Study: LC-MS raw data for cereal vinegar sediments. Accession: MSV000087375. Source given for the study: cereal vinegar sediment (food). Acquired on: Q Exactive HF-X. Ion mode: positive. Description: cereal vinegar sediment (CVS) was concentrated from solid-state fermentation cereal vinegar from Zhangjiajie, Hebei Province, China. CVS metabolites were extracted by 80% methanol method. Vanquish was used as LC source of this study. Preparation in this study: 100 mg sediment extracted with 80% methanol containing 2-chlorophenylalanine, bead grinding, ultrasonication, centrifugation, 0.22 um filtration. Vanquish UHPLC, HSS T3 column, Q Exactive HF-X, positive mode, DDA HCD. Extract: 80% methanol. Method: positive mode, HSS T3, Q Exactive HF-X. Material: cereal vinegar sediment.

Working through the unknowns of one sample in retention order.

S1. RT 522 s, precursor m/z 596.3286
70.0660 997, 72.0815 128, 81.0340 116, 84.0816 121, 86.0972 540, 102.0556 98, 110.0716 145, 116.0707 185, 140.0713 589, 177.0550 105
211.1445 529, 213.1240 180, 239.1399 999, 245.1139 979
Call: Candidate ion formulas, none certain: C28H46N5O9+ (score 0.23, explains 94%). By mass alone: 140.0713 C7H10NO2+, 116.0707 C5H10NO2+, 110.0716 C5H8N3+, 102.0556 C4H8NO2+, 86.0972 C5H12N+, 84.0816 C5H10N+, 81.0340 C5H5O+, 72.0815 C4H10N+, 70.0660 C4H8N+. Often a marker: 86.0972 (leucine or isoleucine immonium), 70.0660 (proline immonium); isomers are possible.

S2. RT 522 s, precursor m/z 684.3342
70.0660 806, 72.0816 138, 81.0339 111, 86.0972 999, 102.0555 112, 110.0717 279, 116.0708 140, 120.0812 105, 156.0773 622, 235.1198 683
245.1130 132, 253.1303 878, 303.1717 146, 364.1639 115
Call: By mass alone: 156.0773 C6H10N3O2+, 120.0812 C8H10N+, 116.0708 C5H10NO2+, 110.0717 C5H8N3+, 102.0555 C4H8NO2+, 86.0972 C5H12N+, 81.0339 C5H5O+, 72.0816 C4H10N+, 70.0660 C4H8N+. Often a marker: 110.0717 (histidine immonium), 86.0972 (leucine or isoleucine immonium), 70.0660 (proline immonium); isomers are possible.

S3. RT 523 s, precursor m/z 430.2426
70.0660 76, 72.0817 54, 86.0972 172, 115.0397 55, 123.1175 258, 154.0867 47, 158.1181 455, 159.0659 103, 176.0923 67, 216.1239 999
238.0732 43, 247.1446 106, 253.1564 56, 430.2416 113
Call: Tentative composition C21H36NO8+.
Peaks: m/z 430.2416 C21H36NO8+ (precursor); m/z 216.1239 C10H18NO4+; m/z 176.0923 C7H14NO4+; m/z 159.0659 C7H11O4+; m/z 158.1181 C8H16NO2+; m/z 154.0867 C8H12NO2+; m/z 123.1175 C9H15+; m/z 115.0397 C5H7O3+; m/z 86.0972 C5H12N+; m/z 72.0817 C4H10N+; m/z 70.0660 C4H8N+
Chance of each structure for C21H35NO8 [M+H]+: CC1(C)CC(OC(=O)CCCC(=O)O)CC(C)(C)N1CCOC(=O)CCCC(=O)O (in silico), p=14%; none of these, p=86%

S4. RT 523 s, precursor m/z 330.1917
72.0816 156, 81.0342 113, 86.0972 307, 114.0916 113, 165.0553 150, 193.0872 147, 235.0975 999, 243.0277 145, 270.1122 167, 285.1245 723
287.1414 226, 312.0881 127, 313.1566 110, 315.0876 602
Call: By mass alone: 114.0916 C6H12NO+, 86.0972 C5H12N+, 81.0342 C5H5O+, 72.0816 C4H10N+. Often a marker: 86.0972 (leucine or isoleucine immonium); isomers are possible.

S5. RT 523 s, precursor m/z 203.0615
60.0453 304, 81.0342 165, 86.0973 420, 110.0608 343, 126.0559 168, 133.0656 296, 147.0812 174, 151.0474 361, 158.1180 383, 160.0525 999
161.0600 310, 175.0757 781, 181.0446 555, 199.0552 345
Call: By mass alone: 126.0559 C6H8NO2+, 110.0608 C6H8NO+.

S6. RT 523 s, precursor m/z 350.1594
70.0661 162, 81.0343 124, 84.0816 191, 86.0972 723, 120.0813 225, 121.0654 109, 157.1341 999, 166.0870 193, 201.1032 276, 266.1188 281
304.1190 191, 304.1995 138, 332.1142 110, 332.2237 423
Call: Mass differences fit C2H6O to 304.1190. By mass alone: 157.1341 C8H17N2O+, 121.0654 C8H9O+, 120.0813 C8H10N+, 86.0972 C5H12N+, 84.0816 C5H10N+, 81.0343 C5H5O+. Often a marker: 120.0813 (phenylalanine immonium), 86.0972 (leucine or isoleucine immonium), 84.0816 (lysine or pipecolate immonium); isomers are possible.

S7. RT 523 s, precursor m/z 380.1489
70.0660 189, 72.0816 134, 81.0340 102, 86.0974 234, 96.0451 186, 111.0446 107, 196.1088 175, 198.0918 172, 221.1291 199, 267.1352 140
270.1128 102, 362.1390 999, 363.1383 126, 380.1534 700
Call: Candidate ion formulas, none certain: C14H26N3O7S+ (score 0.35, explains 92%). Mass differences fit H2O to 362.1390. By mass alone: 111.0446 C6H7O2+, 96.0451 C5H6NO+, 86.0974 C5H12N+, 81.0340 C5H5O+, 72.0816 C4H10N+, 70.0660 C4H8N+. Often a marker: 86.0974 (leucine or isoleucine immonium), 70.0660 (proline immonium); isomers are possible.

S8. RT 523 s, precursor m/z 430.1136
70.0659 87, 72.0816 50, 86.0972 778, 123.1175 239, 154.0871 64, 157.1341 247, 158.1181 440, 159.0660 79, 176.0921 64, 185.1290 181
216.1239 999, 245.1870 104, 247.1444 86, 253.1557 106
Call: By mass alone: 159.0660 C7H11O4+, 158.1181 C8H16NO2+, 157.1341 C8H17N2O+, 154.0871 C8H12NO2+, 123.1175 C9H15+, 86.0972 C5H12N+, 72.0816 C4H10N+, 70.0659 C4H8N+. Often a marker: 86.0972 (leucine or isoleucine immonium); isomers are possible.

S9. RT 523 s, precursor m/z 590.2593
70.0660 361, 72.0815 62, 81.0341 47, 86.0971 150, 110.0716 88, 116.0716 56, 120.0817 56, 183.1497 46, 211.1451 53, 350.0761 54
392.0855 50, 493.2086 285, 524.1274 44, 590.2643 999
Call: Ion C29H37N5NaO7+, likely [M+Na]+ of C29H37N5O7; structure open. This ion alone may not settle the call.
Peaks: m/z 590.2643 C29H37N5NaO7+ (precursor); m/z 493.2086 C24H30N4NaO6+ (loss of C5H7NO); m/z 350.0761 C16H13N3NaO5+; m/z 211.1451 C11H19N2O2+; m/z 183.1497 C10H19N2O+; m/z 120.0817 C8H10N+; m/z 116.0716 C5H10NO2+; m/z 110.0716 C5H8N3+; m/z 86.0971 C5H12N+; m/z 81.0341 C5H5O+; m/z 72.0815 C4H10N+; m/z 70.0660 C4H8N+

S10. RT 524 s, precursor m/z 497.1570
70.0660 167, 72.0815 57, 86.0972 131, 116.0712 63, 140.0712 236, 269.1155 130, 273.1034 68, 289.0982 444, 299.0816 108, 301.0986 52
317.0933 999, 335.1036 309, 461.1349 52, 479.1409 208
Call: By mass alone: 140.0712 C7H10NO2+, 116.0712 C5H10NO2+, 86.0972 C5H12N+, 72.0815 C4H10N+.

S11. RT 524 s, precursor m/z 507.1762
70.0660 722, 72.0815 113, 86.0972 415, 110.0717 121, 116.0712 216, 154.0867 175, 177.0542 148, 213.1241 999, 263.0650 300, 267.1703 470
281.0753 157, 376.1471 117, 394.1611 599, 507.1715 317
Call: By mass alone: 154.0867 C8H12NO2+, 116.0712 C5H10NO2+, 110.0717 C5H8N3+, 86.0972 C5H12N+, 72.0815 C4H10N+. Often a marker: 86.0972 (leucine or isoleucine immonium); isomers are possible.

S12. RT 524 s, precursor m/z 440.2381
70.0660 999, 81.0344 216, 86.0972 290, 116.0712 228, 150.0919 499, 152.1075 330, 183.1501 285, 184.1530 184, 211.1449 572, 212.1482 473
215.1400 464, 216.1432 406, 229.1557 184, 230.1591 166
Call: By mass alone: 152.1075 C9H14NO+, 150.0919 C9H12NO+, 116.0712 C5H10NO2+, 86.0972 C5H12N+, 81.0344 C5H5O+, 70.0660 C4H8N+. Often a marker: 86.0972 (leucine or isoleucine immonium), 70.0660 (proline immonium); isomers are possible.

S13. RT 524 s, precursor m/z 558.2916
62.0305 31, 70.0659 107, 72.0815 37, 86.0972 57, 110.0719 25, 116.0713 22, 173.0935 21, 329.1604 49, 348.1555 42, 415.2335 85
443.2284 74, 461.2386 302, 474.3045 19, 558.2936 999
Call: By mass alone: 116.0713 C5H10NO2+, 110.0719 C5H8N3+, 86.0972 C5H12N+, 72.0815 C4H10N+, 70.0659 C4H8N+. Often a marker: 86.0972 (leucine or isoleucine immonium), 70.0659 (proline immonium); isomers are possible.

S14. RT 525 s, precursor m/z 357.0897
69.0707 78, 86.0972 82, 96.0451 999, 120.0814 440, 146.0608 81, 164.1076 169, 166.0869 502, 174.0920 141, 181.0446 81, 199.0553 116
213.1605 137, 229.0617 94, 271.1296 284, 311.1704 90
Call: Candidate ion formulas, none certain: C18H17N2O4S+ (score 0.14, explains 67%). By mass alone: 120.0814 C8H10N+, 96.0451 C5H6NO+, 86.0972 C5H12N+, 69.0707 C5H9+. Often a marker: 120.0814 (phenylalanine immonium); isomers are possible.

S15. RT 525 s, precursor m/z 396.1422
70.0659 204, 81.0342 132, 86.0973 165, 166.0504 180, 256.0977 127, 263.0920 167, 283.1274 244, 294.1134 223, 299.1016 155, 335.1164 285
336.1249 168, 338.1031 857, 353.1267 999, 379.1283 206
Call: By mass alone: 86.0973 C5H12N+, 81.0342 C5H5O+, 70.0659 C4H8N+. Often a marker: 86.0973 (leucine or isoleucine immonium), 70.0659 (proline immonium); isomers are possible.

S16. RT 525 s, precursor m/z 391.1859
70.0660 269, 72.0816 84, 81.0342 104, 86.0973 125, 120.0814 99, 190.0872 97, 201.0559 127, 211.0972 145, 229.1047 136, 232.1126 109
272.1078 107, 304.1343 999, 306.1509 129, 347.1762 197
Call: Tentative composition C20H27N2O6+. This ion alone may not settle the call.

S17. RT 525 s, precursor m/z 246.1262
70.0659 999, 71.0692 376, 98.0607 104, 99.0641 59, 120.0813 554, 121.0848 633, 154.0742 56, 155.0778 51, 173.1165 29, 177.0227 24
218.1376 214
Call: By mass alone: 120.0813 C8H10N+, 98.0607 C5H8NO+, 70.0659 C4H8N+. Often a marker: 120.0813 (phenylalanine immonium), 70.0659 (proline immonium); isomers are possible.

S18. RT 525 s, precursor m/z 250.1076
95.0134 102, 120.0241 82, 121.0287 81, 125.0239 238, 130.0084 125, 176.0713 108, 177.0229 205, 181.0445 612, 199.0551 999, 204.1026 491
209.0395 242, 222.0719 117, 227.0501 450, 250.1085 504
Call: Tentative composition C13H16NO4+. A better scan would help confirm this. Some main peaks are unassigned, so the spectrum may be mixed.

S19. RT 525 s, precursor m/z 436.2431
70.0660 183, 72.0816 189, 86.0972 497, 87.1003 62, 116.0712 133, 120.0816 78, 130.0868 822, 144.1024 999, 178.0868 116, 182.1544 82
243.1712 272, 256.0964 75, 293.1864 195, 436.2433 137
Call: By mass alone: 144.1024 C7H14NO2+, 130.0868 C6H12NO2+, 120.0816 C8H10N+, 116.0712 C5H10NO2+, 86.0972 C5H12N+, 72.0816 C4H10N+. Often a marker: 86.0972 (leucine or isoleucine immonium); isomers are possible.

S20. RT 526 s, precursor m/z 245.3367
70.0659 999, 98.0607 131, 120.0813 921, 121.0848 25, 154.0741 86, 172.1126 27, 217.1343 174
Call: Unknown.

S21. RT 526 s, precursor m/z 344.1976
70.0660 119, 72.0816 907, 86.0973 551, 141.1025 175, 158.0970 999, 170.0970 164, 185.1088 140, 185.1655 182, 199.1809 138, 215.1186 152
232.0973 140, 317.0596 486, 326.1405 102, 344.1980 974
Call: Candidate ion formulas, none certain: C19H26N3O3+ (score 0.48, explains 70%). By mass alone: 170.0970 C12H12N+, 158.0970 C11H12N+, 141.1025 C7H13N2O+, 86.0973 C5H12N+, 72.0816 C4H10N+. Often a marker: 86.0973 (leucine or isoleucine immonium); isomers are possible.

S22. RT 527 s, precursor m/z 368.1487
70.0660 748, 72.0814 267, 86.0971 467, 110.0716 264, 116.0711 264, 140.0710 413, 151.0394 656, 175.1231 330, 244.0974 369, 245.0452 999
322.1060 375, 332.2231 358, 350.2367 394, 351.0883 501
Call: Candidate ion formulas, none certain: C21H22NO5+ (score 0.43, explains 58%); C13H26N3O7S+ (score 0.30, explains 71%). By mass alone: 140.0710 C7H10NO2+, 116.0711 C5H10NO2+, 110.0716 C5H8N3+, 86.0971 C5H12N+, 72.0814 C4H10N+, 70.0660 C4H8N+. Often a marker: 110.0716 (histidine immonium), 86.0971 (leucine or isoleucine immonium), 70.0660 (proline immonium); isomers are possible.

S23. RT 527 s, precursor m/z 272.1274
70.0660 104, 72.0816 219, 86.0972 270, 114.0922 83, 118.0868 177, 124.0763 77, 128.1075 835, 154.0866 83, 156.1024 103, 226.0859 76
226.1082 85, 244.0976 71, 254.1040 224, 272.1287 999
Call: Tentative composition C16H18NO3+. A better scan would help confirm this.

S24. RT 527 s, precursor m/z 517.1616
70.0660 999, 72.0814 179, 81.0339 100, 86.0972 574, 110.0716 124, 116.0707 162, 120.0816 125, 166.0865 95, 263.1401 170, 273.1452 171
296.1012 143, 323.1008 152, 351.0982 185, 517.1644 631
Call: By mass alone: 120.0816 C8H10N+, 116.0707 C5H10NO2+, 110.0716 C5H8N3+, 86.0972 C5H12N+, 81.0339 C5H5O+, 72.0814 C4H10N+. Often a marker: 86.0972 (leucine or isoleucine immonium); isomers are possible.

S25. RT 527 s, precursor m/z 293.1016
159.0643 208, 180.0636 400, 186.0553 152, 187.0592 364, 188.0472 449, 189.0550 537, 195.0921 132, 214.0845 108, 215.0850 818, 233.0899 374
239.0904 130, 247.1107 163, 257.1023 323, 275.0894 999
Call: Unknown.

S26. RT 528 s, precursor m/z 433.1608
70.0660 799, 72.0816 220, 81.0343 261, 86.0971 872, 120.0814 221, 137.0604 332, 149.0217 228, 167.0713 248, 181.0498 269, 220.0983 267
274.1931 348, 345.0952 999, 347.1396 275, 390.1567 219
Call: Mass differences fit HNCO to 390.1567. By mass alone: 167.0713 C9H11O3+, 137.0604 C8H9O2+, 120.0814 C8H10N+, 86.0971 C5H12N+, 81.0343 C5H5O+, 72.0816 C4H10N+, 70.0660 C4H8N+. Often a marker: 120.0814 (phenylalanine immonium), 86.0971 (leucine or isoleucine immonium), 70.0660 (proline immonium); isomers are possible.

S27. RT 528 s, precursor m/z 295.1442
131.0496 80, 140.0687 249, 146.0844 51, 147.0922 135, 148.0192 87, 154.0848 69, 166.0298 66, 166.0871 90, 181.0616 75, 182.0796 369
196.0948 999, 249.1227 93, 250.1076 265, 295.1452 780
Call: By mass alone: 166.0871 C9H12NO2+, 147.0922 C9H11N2+.

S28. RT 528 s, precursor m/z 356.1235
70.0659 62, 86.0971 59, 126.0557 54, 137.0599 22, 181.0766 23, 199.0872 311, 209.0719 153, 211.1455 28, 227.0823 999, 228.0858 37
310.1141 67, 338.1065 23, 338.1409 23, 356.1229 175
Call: Candidate ion formulas, none certain: C18H18N3O5+ (score 0.58, explains 78%); C16H20F2N3O2S+ (score 0.27, explains 86%). If right, neutral C18H17N3O5, [M+H]+. If C18H18N3O5+: fragments: 227.0823 C13H11N2O2+, 209.0719 C13H9N2O+, 199.0872 C12H11N2O+, 126.0557 C6H8NO2+, 70.0659 C4H8N+. Mass differences fit C5H7NO3 to 227.0823.

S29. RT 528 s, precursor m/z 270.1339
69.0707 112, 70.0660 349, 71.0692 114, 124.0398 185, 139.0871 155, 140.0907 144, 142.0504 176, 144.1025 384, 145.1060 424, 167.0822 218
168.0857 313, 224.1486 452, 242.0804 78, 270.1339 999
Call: Tentative composition C13H20NO5+. This ion alone may not settle the call.
